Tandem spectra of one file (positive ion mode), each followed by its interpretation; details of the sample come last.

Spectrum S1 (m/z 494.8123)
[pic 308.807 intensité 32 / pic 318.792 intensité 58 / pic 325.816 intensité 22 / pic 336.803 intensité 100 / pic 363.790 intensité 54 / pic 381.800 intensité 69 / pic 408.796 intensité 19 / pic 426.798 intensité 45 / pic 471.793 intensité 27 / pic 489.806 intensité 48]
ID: Reads as inorganic or metal-containing ion. tR 7.5 min.

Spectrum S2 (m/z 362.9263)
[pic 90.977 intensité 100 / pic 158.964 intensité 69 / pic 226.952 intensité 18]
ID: Reads as salt cluster ion (C5H5O10Na6+). tR 7.5 min.

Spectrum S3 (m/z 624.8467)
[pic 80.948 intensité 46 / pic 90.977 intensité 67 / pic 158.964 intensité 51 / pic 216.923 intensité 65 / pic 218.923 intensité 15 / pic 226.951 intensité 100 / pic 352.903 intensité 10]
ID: Reads as inorganic or metal-containing ion. tR 7.8 min.

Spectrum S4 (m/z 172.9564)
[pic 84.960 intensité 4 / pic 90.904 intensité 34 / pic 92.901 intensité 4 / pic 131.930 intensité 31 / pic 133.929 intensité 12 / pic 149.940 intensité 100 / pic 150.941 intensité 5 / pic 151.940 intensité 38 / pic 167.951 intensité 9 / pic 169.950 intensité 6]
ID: Reads as inorganic or metal-containing ion. tR 7.8 min.

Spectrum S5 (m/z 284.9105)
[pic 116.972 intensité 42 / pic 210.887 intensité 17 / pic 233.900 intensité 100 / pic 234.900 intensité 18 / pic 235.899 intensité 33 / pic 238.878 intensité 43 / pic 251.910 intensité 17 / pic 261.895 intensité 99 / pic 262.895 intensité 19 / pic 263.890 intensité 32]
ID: Reads as inorganic or metal-containing ion. tR 7.8 min.

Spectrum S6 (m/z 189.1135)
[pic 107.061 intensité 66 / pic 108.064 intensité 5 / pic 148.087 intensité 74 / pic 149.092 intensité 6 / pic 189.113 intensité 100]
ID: Ion formula C10H13N4+; adduct and structure open. A better scan would help confirm this. tR 7.7 min.
Peaks:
189.113 C10H13N4+ precursor
148.087 C8H10N3+ (loss of C2H3N)
107.061 C6H7N2+ (loss of C4H6N2)

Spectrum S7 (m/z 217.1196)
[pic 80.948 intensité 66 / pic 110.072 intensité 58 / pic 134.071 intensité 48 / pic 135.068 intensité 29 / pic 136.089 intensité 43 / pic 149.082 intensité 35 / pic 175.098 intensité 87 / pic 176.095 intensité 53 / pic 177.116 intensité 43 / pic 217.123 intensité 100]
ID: Low-mass fragments fit 134.071 C7H8N3+, 110.072 C5H8N3+. No confident formula. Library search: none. tR 7.6 min.

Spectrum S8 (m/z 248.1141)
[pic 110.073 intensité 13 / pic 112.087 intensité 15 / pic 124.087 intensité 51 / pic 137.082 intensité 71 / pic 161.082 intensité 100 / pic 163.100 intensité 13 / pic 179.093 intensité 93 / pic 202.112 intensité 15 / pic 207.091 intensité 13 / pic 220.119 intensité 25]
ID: Ion formula probably C11H14N5O2+. tR 7.7 min.
Peaks:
179.093 C8H11N4O+ (loss of C3H3NO)
161.082 C8H9N4+ (loss of C3H5NO2)
137.082 C6H9N4+
124.087 C6H10N3+
112.087 C5H10N3+
110.073 C5H8N3+

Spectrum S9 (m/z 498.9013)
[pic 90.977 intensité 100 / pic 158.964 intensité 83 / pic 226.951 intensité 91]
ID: Reads as salt cluster ion (C7H3O10F6Na6+). tR 7.7 min.

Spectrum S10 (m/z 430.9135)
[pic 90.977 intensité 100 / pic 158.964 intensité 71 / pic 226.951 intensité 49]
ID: Reads as salt cluster ion (C6H6O12Na7+). tR 7.7 min.

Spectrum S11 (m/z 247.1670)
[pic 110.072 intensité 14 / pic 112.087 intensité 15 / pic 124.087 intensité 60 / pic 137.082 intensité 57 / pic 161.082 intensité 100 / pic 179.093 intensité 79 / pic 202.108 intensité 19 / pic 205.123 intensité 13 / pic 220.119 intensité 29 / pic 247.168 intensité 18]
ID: Ion formula probably C12H19N6+. Another ion of the same compound would help confirm this. tR 7.6 min.
Peaks:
247.168 C12H19N6+ precursor
161.082 C8H9N4+ (loss of C4H10N2)
137.082 C6H9N4+
124.087 C6H10N3+
112.087 C5H10N3+
110.072 C5H8N3+

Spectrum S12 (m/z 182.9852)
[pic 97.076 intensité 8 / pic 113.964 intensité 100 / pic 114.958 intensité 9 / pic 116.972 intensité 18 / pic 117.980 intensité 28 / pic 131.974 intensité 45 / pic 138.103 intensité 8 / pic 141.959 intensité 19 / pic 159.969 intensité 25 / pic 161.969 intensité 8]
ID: Reads as inorganic or metal-containing ion. tR 7.5 min.

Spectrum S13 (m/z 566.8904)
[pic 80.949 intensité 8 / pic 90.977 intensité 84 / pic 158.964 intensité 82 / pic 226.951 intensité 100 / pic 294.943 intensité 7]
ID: Reads as inorganic or metal-containing ion. tR 7.7 min.

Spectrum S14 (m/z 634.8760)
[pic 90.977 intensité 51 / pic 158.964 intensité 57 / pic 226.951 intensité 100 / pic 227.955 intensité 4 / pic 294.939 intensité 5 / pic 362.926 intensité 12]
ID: Reads as inorganic or metal-containing ion. tR 7.8 min.

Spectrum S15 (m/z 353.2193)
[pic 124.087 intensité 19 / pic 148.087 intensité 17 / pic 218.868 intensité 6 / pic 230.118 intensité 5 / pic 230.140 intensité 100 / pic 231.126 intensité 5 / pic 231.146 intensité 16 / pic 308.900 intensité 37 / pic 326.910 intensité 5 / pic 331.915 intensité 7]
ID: Reads as magnesium adduct ion (MgC13H35N3O4S+). tR 7.8 min.

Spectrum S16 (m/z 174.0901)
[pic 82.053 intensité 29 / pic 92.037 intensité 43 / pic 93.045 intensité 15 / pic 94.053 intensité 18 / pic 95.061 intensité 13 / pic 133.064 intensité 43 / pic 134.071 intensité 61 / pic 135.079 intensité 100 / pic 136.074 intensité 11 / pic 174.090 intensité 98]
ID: Low-mass fragments fit 134.071 C7H8N3+. No confident formula. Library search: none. tR 7.5 min.

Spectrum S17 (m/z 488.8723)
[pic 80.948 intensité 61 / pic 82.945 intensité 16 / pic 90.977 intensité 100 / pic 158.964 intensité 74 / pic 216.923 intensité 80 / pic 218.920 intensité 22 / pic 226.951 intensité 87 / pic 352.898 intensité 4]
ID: Reads as inorganic or metal-containing ion. tR 7.8 min.

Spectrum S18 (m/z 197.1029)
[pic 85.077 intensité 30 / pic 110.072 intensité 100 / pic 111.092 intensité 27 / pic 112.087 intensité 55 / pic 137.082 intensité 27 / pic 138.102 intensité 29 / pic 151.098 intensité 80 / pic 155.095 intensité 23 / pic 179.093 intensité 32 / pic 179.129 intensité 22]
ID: Ion C8H13N4O2+, likely [M+H]+ of C8H12N4O2; structure open. tR 7.6 min.
Peaks:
179.093 C8H11N4O+ (loss of H2O)
151.098 C7H11N4+ (loss of CH2O2)
138.102 C7H12N3+ (loss of CHNO2)
137.082 C6H9N4+ (loss of C2H4O2)
112.087 C5H10N3+ (loss of C3H3NO2)
111.092 C6H11N2+ (loss of C2H2N2O2)
110.072 C5H8N3+ (loss of C3H5NO2)
85.077 C4H9N2+
Possible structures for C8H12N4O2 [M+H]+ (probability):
2-acetamido-3-(1H-imidazol-5-yl)propanamide, CC(=O)NC(Cc1cnc[nH]1)C(N)=O (0.09)
N-acetyl-2-amino-3-(1H-imidazol-5-yl)propanamide, CC(=O)NC(=O)C(N)Cc1cnc[nH]1 (0.06)
CC(=N)NC(Cc1cnc[nH]1)C(=O)O (in silico) (0.03)
none of these (0.82)

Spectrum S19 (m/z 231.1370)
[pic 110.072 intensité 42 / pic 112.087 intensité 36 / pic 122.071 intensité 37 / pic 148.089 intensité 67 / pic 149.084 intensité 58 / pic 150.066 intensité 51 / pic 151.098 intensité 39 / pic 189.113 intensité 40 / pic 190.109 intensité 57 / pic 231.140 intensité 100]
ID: Low-mass fragments fit 151.098 C7H11N4+, 122.071 C6H8N3+, 112.087 C5H10N3+, 110.072 C5H8N3+. No confident formula. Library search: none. tR 7.6 min.

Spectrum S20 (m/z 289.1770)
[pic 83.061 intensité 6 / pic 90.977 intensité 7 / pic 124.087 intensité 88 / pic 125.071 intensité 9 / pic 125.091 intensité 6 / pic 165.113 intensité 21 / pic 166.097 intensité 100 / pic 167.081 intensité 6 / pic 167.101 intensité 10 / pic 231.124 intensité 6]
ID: Ion formula probably C14H21N6O+. Another ion of the same compound would help confirm this. tR 7.8 min.
Peaks:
166.097 C8H12N3O+
165.113 C8H13N4+
125.071 C6H9N2O+
124.087 C6H10N3+
83.061 C4H7N2+

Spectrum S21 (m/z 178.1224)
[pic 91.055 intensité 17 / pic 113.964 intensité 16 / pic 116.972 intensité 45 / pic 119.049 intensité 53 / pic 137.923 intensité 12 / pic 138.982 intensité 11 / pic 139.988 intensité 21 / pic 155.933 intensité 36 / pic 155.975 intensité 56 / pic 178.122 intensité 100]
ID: Ion formula probably C11H16NO+. Some main peaks are unassigned, so the spectrum may be mixed. tR 7.8 min.

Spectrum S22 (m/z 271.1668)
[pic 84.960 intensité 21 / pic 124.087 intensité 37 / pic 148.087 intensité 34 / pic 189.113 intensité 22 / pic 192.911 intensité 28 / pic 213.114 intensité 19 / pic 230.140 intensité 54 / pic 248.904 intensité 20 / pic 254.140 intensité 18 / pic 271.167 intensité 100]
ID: Ion formula C14H19N6+; adduct and structure open. Another ion of the same compound would help confirm this. tR 7.8 min.

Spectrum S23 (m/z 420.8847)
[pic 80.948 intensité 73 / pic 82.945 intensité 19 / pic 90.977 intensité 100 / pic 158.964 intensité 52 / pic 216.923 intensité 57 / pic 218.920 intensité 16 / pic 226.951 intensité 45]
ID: Reads as inorganic or metal-containing ion. tR 7.8 min.

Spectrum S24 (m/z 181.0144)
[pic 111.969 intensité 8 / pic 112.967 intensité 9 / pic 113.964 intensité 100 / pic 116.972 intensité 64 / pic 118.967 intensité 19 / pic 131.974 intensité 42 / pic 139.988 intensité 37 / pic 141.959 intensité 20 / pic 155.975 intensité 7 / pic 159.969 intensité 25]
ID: Reads as inorganic or metal-containing ion. tR 7.8 min.

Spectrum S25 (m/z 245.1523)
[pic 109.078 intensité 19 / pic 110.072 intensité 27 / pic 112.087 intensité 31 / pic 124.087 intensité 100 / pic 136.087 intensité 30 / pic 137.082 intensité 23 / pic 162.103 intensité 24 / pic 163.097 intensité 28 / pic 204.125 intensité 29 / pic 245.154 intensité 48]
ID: Low-mass fragments fit 163.097 C7H15O4+, 162.103 C9H12N3+, 124.087 C6H10N3+, 112.087 C5H10N3+, 110.072 C5H8N3+. No confident formula. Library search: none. tR 7.7 min.

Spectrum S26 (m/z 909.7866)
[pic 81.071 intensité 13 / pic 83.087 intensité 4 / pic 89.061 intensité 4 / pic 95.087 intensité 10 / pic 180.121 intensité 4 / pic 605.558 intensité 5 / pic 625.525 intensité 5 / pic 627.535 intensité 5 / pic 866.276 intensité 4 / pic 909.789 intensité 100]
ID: A weak lead: HexCer 48:3;O2, C54H101NO8, [M+NH4]+. tR 7.7 min.
Peaks:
909.789 C54H105N2O8+ precursor
627.535 C36H71N2O6+
95.087 C7H11+
83.087 C6H11+
81.071 C6H9+

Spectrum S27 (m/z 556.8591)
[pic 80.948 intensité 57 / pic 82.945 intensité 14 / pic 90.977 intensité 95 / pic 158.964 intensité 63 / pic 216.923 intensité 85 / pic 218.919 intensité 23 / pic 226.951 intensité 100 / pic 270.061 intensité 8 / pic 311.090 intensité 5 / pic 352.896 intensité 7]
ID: Reads as inorganic or metal-containing ion. tR 7.8 min.

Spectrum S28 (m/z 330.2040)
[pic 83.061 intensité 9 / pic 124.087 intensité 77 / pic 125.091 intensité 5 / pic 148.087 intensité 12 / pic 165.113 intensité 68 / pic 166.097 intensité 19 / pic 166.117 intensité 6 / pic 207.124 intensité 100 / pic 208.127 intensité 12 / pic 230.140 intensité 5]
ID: Low-mass fragments fit 124.087 C6H10N3+, 83.061 C4H7N2+. No confident formula. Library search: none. tR 7.7 min.

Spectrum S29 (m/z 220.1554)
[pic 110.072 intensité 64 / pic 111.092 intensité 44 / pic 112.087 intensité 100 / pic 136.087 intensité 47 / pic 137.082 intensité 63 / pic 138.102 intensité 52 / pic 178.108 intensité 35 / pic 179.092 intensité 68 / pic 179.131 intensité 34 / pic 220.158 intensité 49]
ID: Ion formula probably C11H18N5+. tR 7.6 min.
Peaks:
220.158 C11H18N5+ precursor
138.102 C7H12N3+ (loss of C4H6N2)
137.082 C6H9N4+ (loss of C5H9N)
136.087 C7H10N3+ (loss of C4H8N2)
112.087 C5H10N3+
111.092 C6H11N2+
110.072 C5H8N3+

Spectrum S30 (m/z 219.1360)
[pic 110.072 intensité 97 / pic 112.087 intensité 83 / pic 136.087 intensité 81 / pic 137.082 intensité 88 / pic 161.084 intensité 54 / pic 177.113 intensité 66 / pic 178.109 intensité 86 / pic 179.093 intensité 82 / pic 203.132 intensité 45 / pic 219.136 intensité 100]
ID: Ion formula probably C10H15N6+. A better scan would help confirm this. tR 7.4 min.
Peaks:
219.136 C10H15N6+ precursor
178.109 C8H12N5+ (loss of C2H3N)
137.082 C6H9N4+ (loss of C4H6N2)
136.087 C7H10N3+ (loss of C3H5N3)
112.087 C5H10N3+
110.072 C5H8N3+

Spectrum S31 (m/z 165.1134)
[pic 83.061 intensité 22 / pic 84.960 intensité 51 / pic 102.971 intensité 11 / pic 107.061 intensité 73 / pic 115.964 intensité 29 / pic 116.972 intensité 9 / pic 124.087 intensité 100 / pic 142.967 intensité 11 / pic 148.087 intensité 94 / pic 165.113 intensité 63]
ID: Ion formula probably C8H13N4+. tR 7.8 min.
Peaks:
165.113 C8H13N4+ precursor
148.087 C8H10N3+ (loss of NH3)
124.087 C6H10N3+ (loss of C2H3N)
107.061 C6H7N2+ (loss of C2H6N2)
83.061 C4H7N2+ (loss of C4H6N2)

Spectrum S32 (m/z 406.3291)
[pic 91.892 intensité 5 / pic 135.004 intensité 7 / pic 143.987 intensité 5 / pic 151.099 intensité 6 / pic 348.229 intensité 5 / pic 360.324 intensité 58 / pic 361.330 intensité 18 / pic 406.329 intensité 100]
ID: Ion formula probably C23H45NNaO3+. A better scan would help confirm this. tR 7.6 min.

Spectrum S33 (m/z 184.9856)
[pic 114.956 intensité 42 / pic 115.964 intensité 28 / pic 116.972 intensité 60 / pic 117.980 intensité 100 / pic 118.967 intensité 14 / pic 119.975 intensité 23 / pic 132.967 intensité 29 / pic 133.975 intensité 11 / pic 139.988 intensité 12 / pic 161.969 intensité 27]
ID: Reads as inorganic or metal-containing ion. tR 7.8 min.

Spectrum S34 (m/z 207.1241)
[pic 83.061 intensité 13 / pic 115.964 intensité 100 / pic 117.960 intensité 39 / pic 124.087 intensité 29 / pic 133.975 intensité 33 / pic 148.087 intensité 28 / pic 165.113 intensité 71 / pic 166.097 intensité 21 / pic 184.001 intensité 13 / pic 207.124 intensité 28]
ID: Ion formula C10H15N4O+; adduct and structure open. A better scan would help confirm this. tR 7.8 min.

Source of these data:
MS platform: Q Exactive
Study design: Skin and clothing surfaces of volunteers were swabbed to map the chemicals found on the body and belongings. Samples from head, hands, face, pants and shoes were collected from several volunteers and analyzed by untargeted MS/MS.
Run type: blank
Title: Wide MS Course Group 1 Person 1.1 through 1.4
